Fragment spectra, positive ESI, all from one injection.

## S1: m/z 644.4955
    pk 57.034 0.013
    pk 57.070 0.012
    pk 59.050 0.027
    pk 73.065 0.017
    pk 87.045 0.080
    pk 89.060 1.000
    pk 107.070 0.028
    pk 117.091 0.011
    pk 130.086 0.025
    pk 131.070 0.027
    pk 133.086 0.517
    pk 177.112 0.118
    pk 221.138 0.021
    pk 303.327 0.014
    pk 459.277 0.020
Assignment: Likely formula C32H66O11 ([M+NH4]+, ion C32H70NO11+). Likely class: Organooxygen compounds. Observed at 315 s.
Candidates for C32H66O11 [M+NH4]+, with the chance of each: CCCCCCCCCCCCOCCOCCOCCOCCOCCOCCOCCOCCOCCOCCO: 0.37 | CC(C)CC(C)CC(CC(C)C)OCCOCCOCCOCCOCCOCCOCCOCCOCCOCCO: 0.06 | CCCCCCCCCCC(C)OCCOCCOCCOCCOCCOCCOCCOCCOCCOCCO (in silico): 0.04 | something else: 0.53
Peak assignments: 87.045 C4H7O2+ | 89.060 C4H9O2+ | 133.086 C6H13O3+ | 177.112 C8H17O4+

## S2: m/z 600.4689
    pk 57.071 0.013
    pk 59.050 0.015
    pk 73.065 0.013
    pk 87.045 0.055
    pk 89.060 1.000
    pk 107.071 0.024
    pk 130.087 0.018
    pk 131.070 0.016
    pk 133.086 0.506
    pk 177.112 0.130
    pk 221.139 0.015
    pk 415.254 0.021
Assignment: Likely Polidocanol, CCCCCCCCCCCCOCCOCCOCCOCCOCCOCCOCCOCCOCCO or a close isomer (C30H62O10, [M+NH4]+). Likely class: Organooxygen compounds. Observed at 316 s.
Candidates for C30H62O10 [M+NH4]+, with the chance of each: Polidocanol, CCCCCCCCCCCCOCCOCCOCCOCCOCCOCCOCCOCCOCCO: 0.86 | something else: 0.14
Peak assignments: 87.045 C4H7O2+ | 89.060 C4H9O2+ | 133.086 C6H13O3+ | 177.112 C8H17O4+

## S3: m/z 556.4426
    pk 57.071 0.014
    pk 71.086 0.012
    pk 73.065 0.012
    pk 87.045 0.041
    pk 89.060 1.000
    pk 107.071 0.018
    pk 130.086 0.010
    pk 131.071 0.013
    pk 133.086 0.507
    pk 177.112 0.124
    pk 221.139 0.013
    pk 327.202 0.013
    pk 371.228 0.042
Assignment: Likely Octaethylene glycol monododecyl ether, CCCCCCCCCCCCOCCOCCOCCOCCOCCOCCOCCOCCO or a close isomer (C28H58O9, [M+NH4]+). Likely class: Organooxygen compounds. Observed at 316 s.
Candidates for C28H58O9 [M+NH4]+, with the chance of each: Octaethylene glycol monododecyl ether, CCCCCCCCCCCCOCCOCCOCCOCCOCCOCCOCCOCCO: 0.71 | something else: 0.29
Peak assignments: 87.045 C4H7O2+ | 89.060 C4H9O2+ | 133.086 C6H13O3+ | 177.112 C8H17O4+ | 371.228 C16H35O9+

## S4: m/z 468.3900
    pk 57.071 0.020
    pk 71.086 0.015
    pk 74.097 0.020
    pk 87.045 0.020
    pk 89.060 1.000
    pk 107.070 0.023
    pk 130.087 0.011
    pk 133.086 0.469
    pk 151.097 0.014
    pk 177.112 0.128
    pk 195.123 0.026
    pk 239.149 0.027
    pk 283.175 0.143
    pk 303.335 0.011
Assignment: Likely formula C24H50O7 ([M+NH4]+, ion C24H54NO7+). Likely class: Organooxygen compounds. Observed at 318 s.
Candidates for C24H50O7 [M+NH4]+, with the chance of each: Hexaethylene glycol monododecyl ether, CCCCCCCCCCCCOCCOCCOCCOCCOCCOCCO: 0.38 | CCCCCCCCCCC(C)OCCOCCOCCOCCOCCOCCO (in silico): 0.05 | something else: 0.57
Peak assignments: 283.175 C12H27O7+

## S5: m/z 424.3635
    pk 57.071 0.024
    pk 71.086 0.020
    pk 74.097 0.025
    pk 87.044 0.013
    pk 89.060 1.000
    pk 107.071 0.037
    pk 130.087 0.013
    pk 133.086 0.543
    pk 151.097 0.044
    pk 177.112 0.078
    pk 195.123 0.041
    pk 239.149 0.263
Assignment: Likely Laureth-5, CCCCCCCCCCCCOCCOCCOCCOCCOCCO or a close isomer (C22H46O6, [M+NH4]+). Likely class: Organooxygen compounds. Observed at 318 s.
Candidates for C22H46O6 [M+NH4]+, with the chance of each: Laureth-5, CCCCCCCCCCCCOCCOCCOCCOCCOCCO: 0.49 | CCCCCCCCCCC(C)OCCOCCOCCOCCOCCO: 0.17 | CCCCCCCCCC(CC)OCCOCCOCCOCCOCCO: 0.09 | CCCCCCCC(CCCC)OCCOCCOCCOCCOCCO: 0.04 | something else: 0.21
Peak assignments: 151.097 C6H15O4+ | 195.123 C8H19O5+ | 239.149 C10H23O6+

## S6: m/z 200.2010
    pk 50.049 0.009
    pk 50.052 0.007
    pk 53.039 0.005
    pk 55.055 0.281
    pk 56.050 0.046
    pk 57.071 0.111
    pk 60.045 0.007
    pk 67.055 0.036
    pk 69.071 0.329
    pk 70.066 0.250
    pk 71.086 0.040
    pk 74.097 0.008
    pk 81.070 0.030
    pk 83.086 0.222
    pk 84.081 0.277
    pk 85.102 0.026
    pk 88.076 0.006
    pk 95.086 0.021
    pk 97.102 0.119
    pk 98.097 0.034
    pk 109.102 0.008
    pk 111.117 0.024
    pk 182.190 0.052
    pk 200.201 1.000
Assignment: Likely formula C12H25NO ([M+H]+, ion C12H26NO+). Observed at 319 s.
Peak assignments: 55.055 C4H7+ | 56.050 C3H6N+ | 57.071 C4H9+ | 67.055 C5H7+ | 69.071 C5H9+ | 70.066 C4H8N+ | 71.086 C5H11+ | 81.070 C6H9+ | 83.086 C6H11+ | 84.081 C5H10N+ | 85.102 C6H13+ | 95.086 C7H11+ | 97.102 C7H13+ | 98.097 C6H12N+ | 111.117 C8H15+ (C4H11NO lost) | 182.190 C12H24N+ (H2O lost) | 200.201 precursor

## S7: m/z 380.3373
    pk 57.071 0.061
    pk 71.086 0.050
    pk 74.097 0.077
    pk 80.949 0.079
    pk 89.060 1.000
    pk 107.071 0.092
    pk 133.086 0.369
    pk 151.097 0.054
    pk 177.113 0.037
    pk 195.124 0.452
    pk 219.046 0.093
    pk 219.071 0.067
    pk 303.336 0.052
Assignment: [M+NH4]+ of C20H42O5; a weak lead is 3,6,9,12-Tetraoxatetracosan-1-ol, CCCCCCCCCCCCOCCOCCOCCOCCO or something close to it. Likely class: Organooxygen compounds. Observed at 320 s.
Candidates for C20H42O5 [M+NH4]+, with the chance of each: 3,6,9,12-Tetraoxatetracosan-1-ol, CCCCCCCCCCCCOCCOCCOCCOCCO: 0.68 | 2-[2-[2-(2-dodecan-2-yloxyethoxy)ethoxy]ethoxy]ethanol, CCCCCCCCCCC(C)OCCOCCOCCOCCO: 0.09 | 2-[2-[2-(2-dodecan-3-yloxyethoxy)ethoxy]ethoxy]ethanol, CCCCCCCCCC(CC)OCCOCCOCCOCCO: 0.06 | something else: 0.17
Peak assignments: 57.071 C4H9+ | 71.086 C5H11+ | 107.071 C4H11O3+ | 151.097 C6H15O4+ | 195.124 C8H19O5+

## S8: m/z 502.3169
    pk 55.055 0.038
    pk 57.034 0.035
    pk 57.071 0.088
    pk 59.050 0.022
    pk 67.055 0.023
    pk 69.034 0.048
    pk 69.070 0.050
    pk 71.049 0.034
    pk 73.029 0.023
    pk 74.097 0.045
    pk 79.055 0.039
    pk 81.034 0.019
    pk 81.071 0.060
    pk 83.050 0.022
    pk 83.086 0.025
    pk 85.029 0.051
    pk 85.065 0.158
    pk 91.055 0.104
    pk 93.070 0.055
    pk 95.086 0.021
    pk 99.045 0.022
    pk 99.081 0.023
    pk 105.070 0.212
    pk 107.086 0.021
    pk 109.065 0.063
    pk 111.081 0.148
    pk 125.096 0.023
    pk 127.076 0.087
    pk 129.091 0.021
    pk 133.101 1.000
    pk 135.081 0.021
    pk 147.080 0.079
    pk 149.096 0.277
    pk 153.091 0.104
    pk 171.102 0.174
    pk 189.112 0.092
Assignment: [M+NH4]+ of C29H40O6, probably CCCc1ccc(C2OC(C(O)CO)C3OC(c4ccc(CCC)cc4)OC(CCC)C3O2)cc1. Likely class: Benzene and substituted derivatives. Observed at 321 s.
Candidates for C29H40O6 [M+NH4]+, with the chance of each: CCCc1ccc(C2OC(C(O)CO)C3OC(c4ccc(CCC)cc4)OC(CCC)C3O2)cc1: 0.80 | something else: 0.20
Peak assignments: 57.071 C4H9+ | 69.034 C4H5O+ | 69.070 C5H9+ | 81.071 C6H9+ | 85.029 C4H5O2+ | 85.065 C5H9O+ | 91.055 C7H7+ benzyl/tropylium | 93.070 C7H9+ | 105.070 C8H9+ | 109.065 C7H9O+ | 111.081 C7H11O+ | 127.076 C7H11O2+ | 133.101 C10H13+ | 147.080 C10H11O+ | 149.096 C10H13O+ | 153.091 C9H13O2+ | 171.102 C9H15O3+ | 189.112 C9H17O4+

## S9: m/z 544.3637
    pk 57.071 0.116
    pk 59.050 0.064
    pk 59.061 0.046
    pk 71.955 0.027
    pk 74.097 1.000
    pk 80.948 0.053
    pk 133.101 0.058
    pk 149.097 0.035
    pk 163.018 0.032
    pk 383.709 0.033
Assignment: Ion formula probably C32H50NO6+. Observed at 321 s.
Peak assignments: 57.071 C4H9+ | 59.050 C3H7O+ | 74.097 C4H12N+ | 133.101 C10H13+

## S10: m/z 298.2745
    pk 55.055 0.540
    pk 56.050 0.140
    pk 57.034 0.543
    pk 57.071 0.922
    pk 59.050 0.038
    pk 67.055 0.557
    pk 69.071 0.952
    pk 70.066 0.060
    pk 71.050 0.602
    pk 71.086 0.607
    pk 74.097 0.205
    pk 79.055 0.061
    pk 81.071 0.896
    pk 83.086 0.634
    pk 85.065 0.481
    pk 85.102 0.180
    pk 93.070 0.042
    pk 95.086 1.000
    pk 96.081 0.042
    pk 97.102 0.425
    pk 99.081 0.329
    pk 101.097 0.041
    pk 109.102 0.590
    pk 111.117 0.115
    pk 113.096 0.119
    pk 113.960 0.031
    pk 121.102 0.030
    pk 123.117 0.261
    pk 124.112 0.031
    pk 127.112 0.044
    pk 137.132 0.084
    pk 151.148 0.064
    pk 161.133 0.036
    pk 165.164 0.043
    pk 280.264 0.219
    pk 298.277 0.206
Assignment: Likely formula C18H35NO2 ([M+H]+, ion C18H36NO2+). Observed at 321 s.
Peak assignments: 55.055 C4H7+ | 56.050 C3H6N+ | 57.034 C3H5O+ | 57.071 C4H9+ | 67.055 C5H7+ | 69.071 C5H9+ | 70.066 C4H8N+ | 71.050 C4H7O+ | 71.086 C5H11+ | 74.097 C4H12N+ | 79.055 C6H7+ | 81.071 C6H9+ | 83.086 C6H11+ | 85.065 C5H9O+ | 85.102 C6H13+ | 93.070 C7H9+ | 95.086 C7H11+ | 96.081 C6H10N+ | 97.102 C7H13+ | 99.081 C6H11O+ | 101.097 C6H13O+ | 109.102 C8H13+ | 111.117 C8H15+ | 113.096 C7H13O+ | 123.117 C9H15+ | 127.112 C8H15O+ | 137.132 C10H17+ | 151.148 C11H19+ | 165.164 C12H21+ | 280.264 C18H34NO+ (H2O lost) | 298.277 precursor

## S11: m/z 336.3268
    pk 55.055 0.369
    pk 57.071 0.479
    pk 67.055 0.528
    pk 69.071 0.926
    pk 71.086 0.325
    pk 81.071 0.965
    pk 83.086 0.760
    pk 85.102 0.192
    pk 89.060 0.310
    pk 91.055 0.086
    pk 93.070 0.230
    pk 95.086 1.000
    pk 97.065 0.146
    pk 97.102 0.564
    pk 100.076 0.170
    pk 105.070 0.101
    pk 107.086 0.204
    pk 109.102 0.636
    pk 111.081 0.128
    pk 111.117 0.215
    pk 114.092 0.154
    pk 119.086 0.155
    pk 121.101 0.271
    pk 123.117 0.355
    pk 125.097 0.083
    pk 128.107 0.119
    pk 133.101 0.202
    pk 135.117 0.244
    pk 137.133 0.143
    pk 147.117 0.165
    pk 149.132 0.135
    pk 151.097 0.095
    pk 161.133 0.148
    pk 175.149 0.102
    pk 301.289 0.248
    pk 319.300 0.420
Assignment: Tentatively the lipid FA 22:2 amide (C22H41NO, [M+H]+). Observed at 322 s.
Peak assignments: 55.055 C4H7+ | 57.071 C4H9+ | 67.055 C5H7+ | 69.071 C5H9+ | 71.086 C5H11+ | 81.071 C6H9+ | 83.086 C6H11+ | 85.102 C6H13+ | 91.055 C7H7+ | 93.070 C7H9+ | 95.086 C7H11+ | 97.065 C6H9O+ | 97.102 C7H13+ | 100.076 C5H10NO+ | 105.070 C8H9+ | 107.086 C8H11+ | 109.102 C8H13+ | 111.081 C7H11O+ | 111.117 C8H15+ | 114.092 C6H12NO+ | 119.086 C9H11+ | 121.101 C9H13+ | 123.117 C9H15+ | 125.097 C8H13O+ | 128.107 C7H14NO+ | 133.101 C10H13+ | 135.117 C10H15+ | 137.133 C10H17+ | 147.117 C11H15+ | 149.132 C11H17+ | 161.133 C12H17+ | 175.149 C13H19+ | 301.289 C22H37+ (H2O + NH3 lost) | 319.300 C22H39O+ (NH3 lost)

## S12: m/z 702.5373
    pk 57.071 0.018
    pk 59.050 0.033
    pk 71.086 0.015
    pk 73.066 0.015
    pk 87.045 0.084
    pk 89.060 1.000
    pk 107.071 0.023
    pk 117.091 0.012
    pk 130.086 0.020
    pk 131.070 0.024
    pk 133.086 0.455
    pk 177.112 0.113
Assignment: Ion formula probably C35H76NO12+. Observed at 322 s.
Candidates for C35H72O12 [M+NH4]+, with the chance of each: CCCCCCCCCCCCCOCCOCCOCCOCCOCCOCCOCCOCCOCCOCCOCCO: 0.41 | something else: 0.59
Peak assignments: 87.045 C4H7O2+ | 89.060 C4H9O2+ | 133.086 C6H13O3+ | 177.112 C8H17O4+

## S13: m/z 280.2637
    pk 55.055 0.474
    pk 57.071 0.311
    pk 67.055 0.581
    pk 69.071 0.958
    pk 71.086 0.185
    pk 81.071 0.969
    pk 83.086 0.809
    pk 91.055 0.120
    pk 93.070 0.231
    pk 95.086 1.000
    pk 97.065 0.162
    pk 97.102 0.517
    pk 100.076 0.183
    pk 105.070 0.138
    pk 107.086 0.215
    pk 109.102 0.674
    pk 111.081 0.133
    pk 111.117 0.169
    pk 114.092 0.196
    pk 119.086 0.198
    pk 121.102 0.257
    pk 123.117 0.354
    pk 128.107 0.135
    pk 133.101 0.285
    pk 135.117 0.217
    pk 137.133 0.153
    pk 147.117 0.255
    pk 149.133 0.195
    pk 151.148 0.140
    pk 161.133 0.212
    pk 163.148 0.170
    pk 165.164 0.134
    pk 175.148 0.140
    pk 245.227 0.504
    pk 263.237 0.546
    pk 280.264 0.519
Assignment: Tentatively the lipid FA 18:2 amide (C18H33NO, [M+H]+). Observed at 323 s.
Peak assignments: 55.055 C4H7+ | 57.071 C4H9+ | 67.055 C5H7+ | 69.071 C5H9+ | 71.086 C5H11+ | 81.071 C6H9+ | 83.086 C6H11+ | 91.055 C7H7+ | 93.070 C7H9+ | 95.086 C7H11+ | 97.065 C6H9O+ | 97.102 C7H13+ | 100.076 C5H10NO+ | 105.070 C8H9+ | 107.086 C8H11+ | 109.102 C8H13+ | 111.081 C7H11O+ | 111.117 C8H15+ | 114.092 C6H12NO+ | 119.086 C9H11+ | 121.102 C9H13+ | 123.117 C9H15+ | 128.107 C7H14NO+ | 133.101 C10H13+ | 135.117 C10H15+ | 137.133 C10H17+ | 147.117 C11H15+ | 149.133 C11H17+ | 151.148 C11H19+ | 163.148 C12H19+ | 165.164 C12H21+ | 245.227 C18H29+ (H2O + NH3 lost) | 263.237 C18H31O+ (NH3 lost) | 280.264 precursor

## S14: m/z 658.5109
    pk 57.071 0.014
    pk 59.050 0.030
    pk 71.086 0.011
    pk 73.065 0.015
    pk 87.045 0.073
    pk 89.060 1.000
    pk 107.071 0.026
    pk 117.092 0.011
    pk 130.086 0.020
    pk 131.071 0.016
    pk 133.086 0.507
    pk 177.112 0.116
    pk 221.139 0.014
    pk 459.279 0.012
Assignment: Likely formula C33H68O11 ([M+NH4]+, ion C33H72NO11+). Likely class: Organooxygen compounds. Observed at 323 s.
Candidates for C33H68O11 [M+NH4]+, with the chance of each: C13-Alcohol-10-ethoxylate, CCCCCCCCCCCCCOCCOCCOCCOCCOCCOCCOCCOCCOCCOCCO: 0.23 | CCCCCCCCCCCC(C)OCCOCCOCCOCCOCCOCCOCCOCCOCCOCCO: 0.20 | CC(C)CCCCCCCCCCOCCOCCOCCOCCOCCOCCOCCOCCOCCOCCO: 0.05 | something else: 0.52
Peak assignments: 87.045 C4H7O2+ | 89.060 C4H9O2+ | 133.086 C6H13O3+ | 177.112 C8H17O4+

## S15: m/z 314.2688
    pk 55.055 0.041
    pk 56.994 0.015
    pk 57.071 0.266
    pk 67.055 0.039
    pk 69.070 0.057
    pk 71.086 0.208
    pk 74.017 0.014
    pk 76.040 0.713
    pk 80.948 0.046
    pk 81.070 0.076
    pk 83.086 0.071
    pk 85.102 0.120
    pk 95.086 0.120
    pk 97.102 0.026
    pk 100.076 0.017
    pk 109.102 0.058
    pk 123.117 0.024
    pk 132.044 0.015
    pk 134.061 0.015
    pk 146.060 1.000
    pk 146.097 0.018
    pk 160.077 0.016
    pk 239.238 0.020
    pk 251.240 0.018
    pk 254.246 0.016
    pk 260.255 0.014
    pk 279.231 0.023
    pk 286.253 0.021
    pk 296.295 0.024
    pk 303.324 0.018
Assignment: Composition C18H36NO3+; not identified further. Likely class: Carboxylic acids and derivatives. Observed at 323 s.
Peak assignments: 55.055 C4H7+ | 57.071 C4H9+ | 69.070 C5H9+ | 71.086 C5H11+ | 76.040 C2H6NO2+ | 81.070 C6H9+ | 83.086 C6H11+ | 85.102 C6H13+ | 95.086 C7H11+ | 109.102 C8H13+

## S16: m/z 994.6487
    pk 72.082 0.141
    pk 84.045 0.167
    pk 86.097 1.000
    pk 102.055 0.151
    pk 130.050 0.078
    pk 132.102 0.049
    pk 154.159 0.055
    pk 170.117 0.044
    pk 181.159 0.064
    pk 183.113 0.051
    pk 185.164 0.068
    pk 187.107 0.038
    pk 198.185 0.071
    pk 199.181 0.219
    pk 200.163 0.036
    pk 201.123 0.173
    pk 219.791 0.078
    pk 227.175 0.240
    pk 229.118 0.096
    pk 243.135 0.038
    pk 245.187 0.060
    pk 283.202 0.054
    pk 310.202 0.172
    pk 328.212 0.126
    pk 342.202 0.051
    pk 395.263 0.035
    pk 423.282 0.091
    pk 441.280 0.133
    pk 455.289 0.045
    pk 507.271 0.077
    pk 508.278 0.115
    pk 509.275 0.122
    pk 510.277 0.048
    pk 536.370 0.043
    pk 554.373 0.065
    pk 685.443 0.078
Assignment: Likely formula C50H87N7O13 ([M+H]+, ion C50H88N7O13+). Likely class: Peptidomimetics. Observed at 324 s.
Candidates for C50H87N7O13 [M+H]+, with the chance of each: CCCCCCCCCC1CC(=O)NC(CCC(=O)O)C(=O)NC(CC(C)C)C(=O)NC(CC(C)C)C(=O)NC(C(C)C)C(=O)NC(CC(=O)O)C(=O)NC(CC(C)C)C(=O)NC(CC(C)C)C(=O)O1: 0.23 | Lipopeptide NO, CC(C)CCCCCCC1CC(=O)NC(CCC(=O)O)C(=O)NC(CC(C)C)C(=O)NC(CC(C)C)C(=O)NC(C(C)C)C(=O)NC(CC(=O)O)C(=O)NC(CC(C)C)C(=O)NC(CC(C)C)C(=O)O1: 0.20 | something else: 0.57
Peak assignments: 72.082 C4H10N+ | 84.045 C4H6NO+ | 86.097 C5H12N+ | 102.055 C4H8NO2+ | 130.050 C5H8NO3+ | 132.102 C6H14NO2+ | 154.159 C10H20N+ | 181.159 C12H21O+ | 183.113 C9H15N2O2+ | 198.185 C12H24NO+ | 199.181 C11H23N2O+ | 201.123 C9H17N2O3+ | 227.175 C12H23N2O2+ | 245.187 C12H25N2O3+ | 283.202 C15H27N2O3+ | 310.202 C17H28NO4+ | 328.212 C15H28N4O4+• | 342.202 C16H28N3O5+ | 423.282 C18H39N4O7+ | 441.280 C31H37O2+ | 509.275 C27H41O9+ | 554.373 C31H48N5O4+ | 685.443 C39H61N2O8+

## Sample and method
Source: Bacillus subtilis
This injection: treatment: untreated control
Study: ChemProp2-Xenobiotic Metabolism
